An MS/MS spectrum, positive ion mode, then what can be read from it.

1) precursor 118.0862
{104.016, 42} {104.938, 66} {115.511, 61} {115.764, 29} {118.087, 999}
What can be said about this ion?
Ion formula C5H12NO2+; adduct and structure open. A better scan would help confirm this. It comes off at 492 s.

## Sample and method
MS platform: maXis
Study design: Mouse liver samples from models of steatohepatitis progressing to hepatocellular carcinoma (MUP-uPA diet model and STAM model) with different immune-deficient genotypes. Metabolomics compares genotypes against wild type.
This injection: run type: blank
Project: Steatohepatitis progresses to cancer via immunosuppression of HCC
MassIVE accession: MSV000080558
